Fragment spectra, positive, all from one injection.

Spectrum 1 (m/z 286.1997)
85.027:18% "C4H5O2+",125.100:4%,153.005:2%,158.963:3%,227.127:14% "C12H19O4+",248.999:3%,265.071:3%,286.199:100% "precursor"
The ion is C15H28NO4+. Class: Fatty Acyls. This scan alone may not settle the call. Confidence 0.93. RT 2.9 min.

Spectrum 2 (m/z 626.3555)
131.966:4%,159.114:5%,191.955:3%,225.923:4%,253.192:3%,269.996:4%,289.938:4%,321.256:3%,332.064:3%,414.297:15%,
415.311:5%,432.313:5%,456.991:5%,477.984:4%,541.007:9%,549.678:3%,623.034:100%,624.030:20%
The ion is C32H52NO11+. Much of the strong signal is not assigned to this ion. RT 3.4 min.

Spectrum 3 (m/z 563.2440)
142.934:8%,153.055:9% "C8H9O3+",161.016:8%,177.116:8%,261.105:9%,271.250:10%,283.233:8%,350.873:7%,355.897:8%,369.202:23%,
386.948:9%,387.216:100%,388.215:17%,451.033:7%,459.171:11%,534.947:7%,561.231:8%,563.247:27% "precursor"
The ion is C27H40NaO11+. This scan alone may not settle the call. Confidence 0.93. RT 3.5 min.

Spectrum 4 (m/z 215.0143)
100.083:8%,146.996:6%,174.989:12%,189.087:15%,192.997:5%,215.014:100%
Tentative composition C6H8NaO7+. This scan alone may not settle the call. RT 0.3 min.

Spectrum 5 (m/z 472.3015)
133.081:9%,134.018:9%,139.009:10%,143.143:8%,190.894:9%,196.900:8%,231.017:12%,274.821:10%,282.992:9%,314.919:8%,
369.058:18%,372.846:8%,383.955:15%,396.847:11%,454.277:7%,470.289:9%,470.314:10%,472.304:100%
The ion is C26H43NNaO5+. Another ion of the same compound would help confirm this. RT 3.7 min.

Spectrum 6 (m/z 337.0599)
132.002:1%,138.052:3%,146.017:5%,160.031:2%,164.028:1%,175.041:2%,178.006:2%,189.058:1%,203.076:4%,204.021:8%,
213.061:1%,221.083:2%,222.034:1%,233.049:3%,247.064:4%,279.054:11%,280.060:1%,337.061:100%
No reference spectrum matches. Candidate ion formulas, none certain: C13H13N4O5S+ (94% of fragment height). RT 0.3 min.

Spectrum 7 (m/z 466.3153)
135.116:9% "C10H15+",166.135:9%,211.146:8% "C16H19+",213.155:7%,227.179:9% "C17H23+",302.176:8%,318.202:13%,319.237:20%,337.247:48%,338.255:10% "C16H36NO6+",
352.920:8%,384.984:8%,412.287:100% "C26H38NO3+",413.286:12% "C23H41O6+",414.296:12%,430.299:19% "C26H40NO4+",431.294:8%,448.300:9%
[M+H]+ of C26H43NO6; a weak lead is glycocholic acid, CC(CCC(=O)NCC(=O)O)C1CCC2C3C(O)CC4CC(O)CCC4(C)C3CC(O)C12C or something close to it. Class: Steroids and steroid derivatives. Confidence 0.56. RT 3.4 min.
Structure candidates for C26H43NO6 [M+H]+, most likely first: glycohyocholic acid, CC(CCC(=O)NCC(=O)O)C1CCC2C3C(O)C(O)C4CC(O)CCC4(C)C3CCC12C 4%; glycocholic acid, CC(CCC(=O)NCC(=O)O)C1CCC2C3C(O)CC4CC(O)CCC4(C)C3CC(O)C12C 4%; CC(CCC(=O)NCC(=O)O)C1CCC2C3(O)CCC4CC(O)CCC4(C)C3CC(O)C12C 3%; not listed 89%

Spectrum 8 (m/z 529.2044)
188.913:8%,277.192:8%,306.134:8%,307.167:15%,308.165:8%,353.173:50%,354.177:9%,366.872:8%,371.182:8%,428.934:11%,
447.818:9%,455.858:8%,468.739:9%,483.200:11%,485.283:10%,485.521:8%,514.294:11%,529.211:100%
Tentative composition C26H34NaO10+. RT 3.6 min.

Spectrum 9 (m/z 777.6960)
83.021:7%,333.045:8%,379.955:6%,395.026:7%,417.160:8%,427.048:7%,507.576:8%,556.805:7%,577.673:8%,589.214:7%,
629.572:11% "C38H77O6+",633.766:10%,637.002:7%,678.944:9%,705.295:8%,731.686:100% "C46H92NaO4+",732.699:24%,777.689:23% "precursor"
The ion is C47H94NaO6+. This scan alone may not settle the call. Confidence 0.90. RT 3.4 min.

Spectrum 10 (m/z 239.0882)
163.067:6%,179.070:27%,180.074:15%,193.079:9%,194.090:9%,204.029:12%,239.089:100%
Tentative composition C10H16NaO5+. Confidence 0.66. RT 2.7 min.
Structure candidates for C10H16O5 [M+Na]+, most likely first: diethyl 2-(3-oxopropyl)propanedioate, CCOC(=O)C(CCC=O)C(=O)OCC 16%; 1-O-ethyl 5-O-methyl 2-acetylpentanedioate, CCOC(=O)C(CCC(=O)OC)C(C)=O 5%; not listed 79%

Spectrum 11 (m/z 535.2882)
82.945:8%,145.102:11% "C11H13+",162.052:12%,185.980:9%,199.022:8%,236.944:8%,294.095:11%,359.252:100% "C21H36NaO3+",360.256:12%,361.257:26%,
363.107:8% "C16H20NaO8+",377.960:8%,378.280:12%,413.143:8%,413.208:12%,460.436:10%,509.193:11%,535.294:36% "precursor"
Tentative composition C27H44NaO9+. This scan alone may not settle the call. Confidence 0.76. RT 3.4 min.

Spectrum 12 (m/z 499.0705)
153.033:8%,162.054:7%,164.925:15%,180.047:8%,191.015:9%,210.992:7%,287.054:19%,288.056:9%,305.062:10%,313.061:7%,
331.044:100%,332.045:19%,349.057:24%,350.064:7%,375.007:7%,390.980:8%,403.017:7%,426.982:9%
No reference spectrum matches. Candidate ion formulas, none certain: C14H20N4O14P+ (95% of fragment height). RT 0.3 min.

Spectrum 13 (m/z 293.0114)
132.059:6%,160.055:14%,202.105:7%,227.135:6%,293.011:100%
The ion is C9H10N4NaO2S2+. Another ion of the same compound would help confirm this. RT 2.5 min.

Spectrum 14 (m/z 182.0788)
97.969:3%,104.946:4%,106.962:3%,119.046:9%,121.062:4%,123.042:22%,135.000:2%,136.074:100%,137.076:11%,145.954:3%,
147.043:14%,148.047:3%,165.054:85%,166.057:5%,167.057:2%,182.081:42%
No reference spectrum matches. Candidate ion formulas, none certain: C7H13NNaO3+ (63% of fragment height). Mass differences fit NH3 to 165.054, H2O + NH3 to 147.043, CH2O2 to 136.074. RT 0.4 min.

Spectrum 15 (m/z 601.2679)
135.010:3%,175.028:3%,212.132:6%,229.160:4%,255.109:3%,285.124:7% "C16H17N2O3+",299.053:3%,299.137:100%,300.141:29%,301.153:13%,
303.132:23%,388.324:3%,405.148:3%,423.354:3%,466.990:3%,506.948:3%,523.149:3%,599.248:5%
Ion C33H37N4O7+, likely [M+H]+ of C33H36N4O7; structure open. Confidence 0.88. RT 3.6 min.

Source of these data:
Species: Homo sapiens
Mass spectrometer: maXis
Preparation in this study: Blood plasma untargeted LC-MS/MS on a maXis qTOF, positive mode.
Run details: clinical group: before antibiotics; treatment: probe drugs (omeprazole, dextromethorphan, caffeine, midazolam); time: 000 min after dosing; method: LC-MS/MS positive mode maXis; material: blood plasma
Study: INN - Drug Metabolism Blood
Keywords: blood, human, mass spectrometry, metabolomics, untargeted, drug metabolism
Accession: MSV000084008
